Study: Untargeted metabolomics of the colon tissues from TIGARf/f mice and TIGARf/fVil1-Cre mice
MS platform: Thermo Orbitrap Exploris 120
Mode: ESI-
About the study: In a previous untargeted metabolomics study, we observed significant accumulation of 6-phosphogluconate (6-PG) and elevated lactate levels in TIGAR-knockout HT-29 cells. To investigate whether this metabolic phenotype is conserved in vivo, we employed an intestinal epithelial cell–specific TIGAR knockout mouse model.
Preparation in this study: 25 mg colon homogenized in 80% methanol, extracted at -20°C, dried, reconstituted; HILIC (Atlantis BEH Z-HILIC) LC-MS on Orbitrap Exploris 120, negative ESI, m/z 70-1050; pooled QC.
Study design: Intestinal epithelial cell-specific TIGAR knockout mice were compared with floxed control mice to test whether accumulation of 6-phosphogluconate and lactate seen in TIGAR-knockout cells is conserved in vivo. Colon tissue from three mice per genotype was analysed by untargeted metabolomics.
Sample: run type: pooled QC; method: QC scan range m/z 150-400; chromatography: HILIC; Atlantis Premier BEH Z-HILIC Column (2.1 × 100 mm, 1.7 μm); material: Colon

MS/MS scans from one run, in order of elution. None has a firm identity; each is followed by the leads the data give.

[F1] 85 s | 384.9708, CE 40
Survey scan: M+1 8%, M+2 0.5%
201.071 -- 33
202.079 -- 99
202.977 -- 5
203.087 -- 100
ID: Ranked ion formulas (unconfirmed): C16H11Cl2O5S- 0.17. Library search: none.

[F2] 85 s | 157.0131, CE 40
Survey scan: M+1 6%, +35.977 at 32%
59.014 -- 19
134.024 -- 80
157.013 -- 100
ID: Tentatively Hypoxanthine, Oc1ncnc2nc[nH]c12 (C5H4N4O, [M+Na-2H]-). This ion alone may not settle the call.

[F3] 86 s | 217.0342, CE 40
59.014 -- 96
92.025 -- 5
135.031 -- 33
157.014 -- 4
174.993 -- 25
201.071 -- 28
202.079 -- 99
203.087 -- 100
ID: No confident formula. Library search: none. The spectrum may be mixed.

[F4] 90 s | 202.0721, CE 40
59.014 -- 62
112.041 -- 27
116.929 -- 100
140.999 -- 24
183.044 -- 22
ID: No confident formula. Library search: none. The spectrum may be mixed.

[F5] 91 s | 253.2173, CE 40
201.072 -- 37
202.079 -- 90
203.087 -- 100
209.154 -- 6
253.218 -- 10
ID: C16H29O2-; most likely C16H30O2 as [M-H]-. No structure assigned. Some main peaks are unassigned, so the spectrum may be mixed. The spectrum may be mixed.

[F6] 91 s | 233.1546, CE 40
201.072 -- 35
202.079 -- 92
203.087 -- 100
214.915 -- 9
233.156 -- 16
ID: Best ion formula, uncertain: C15H21O2-. Some main peaks are unassigned, so the spectrum may be mixed. The spectrum may be mixed.

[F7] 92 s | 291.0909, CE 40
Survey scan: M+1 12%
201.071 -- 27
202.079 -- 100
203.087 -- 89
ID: Ranked ion formulas (unconfirmed): C14H16N2O3P- 0.13. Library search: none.

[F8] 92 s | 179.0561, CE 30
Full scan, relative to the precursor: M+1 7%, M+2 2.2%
87.009 -- 100 C3H3O3- (loss of C3H8O3)
161.045 -- 50 C6H9O5- (loss of H2O)
179.057 -- 96 C6H11O6- precursor
ID: C6H11O6-; most likely C6H12O6 as [M-H]-. No structure assigned. This scan alone may not settle the call.
Ranked candidates for C6H12O6 [M-H]-: myo-Inositol, OC1C(O)C(O)C(O)C(O)C1O (31%); none of these (69%)

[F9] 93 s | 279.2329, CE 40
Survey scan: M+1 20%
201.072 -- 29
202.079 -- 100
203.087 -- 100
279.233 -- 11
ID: Best ion formula, uncertain: C18H31O2-. Some main peaks are unassigned, so the spectrum may be mixed.

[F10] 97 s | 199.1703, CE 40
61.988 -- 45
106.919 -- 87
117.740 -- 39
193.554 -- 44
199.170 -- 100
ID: Best ion formula, uncertain: C12H23O2-. Some main peaks are unassigned, so the spectrum may be mixed. The spectrum may be mixed.

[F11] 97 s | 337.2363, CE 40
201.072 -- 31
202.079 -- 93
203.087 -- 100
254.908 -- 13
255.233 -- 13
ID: Best ion formula, uncertain: C20H33O4-. Some main peaks are unassigned, so the spectrum may be mixed. The spectrum may be mixed.

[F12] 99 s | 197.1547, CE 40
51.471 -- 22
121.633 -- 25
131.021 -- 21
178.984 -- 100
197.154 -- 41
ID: Composition C12H21O2-; not identified further. This scan alone may not settle the call. Some main peaks are unassigned, so the spectrum may be mixed. The spectrum may be mixed.

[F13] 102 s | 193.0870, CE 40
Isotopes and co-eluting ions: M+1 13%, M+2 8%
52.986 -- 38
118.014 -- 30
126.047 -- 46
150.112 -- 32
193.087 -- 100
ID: Best ion formula, uncertain: C11H13O3-.

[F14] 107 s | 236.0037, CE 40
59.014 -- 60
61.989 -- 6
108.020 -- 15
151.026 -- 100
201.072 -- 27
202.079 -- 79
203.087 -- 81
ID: No confident formula. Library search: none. The spectrum may be mixed.

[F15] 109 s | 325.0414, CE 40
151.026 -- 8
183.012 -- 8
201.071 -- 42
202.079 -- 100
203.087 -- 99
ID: Ranked ion formulas (unconfirmed): C13H14N2O4PS- 0.38. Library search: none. The spectrum may be mixed.
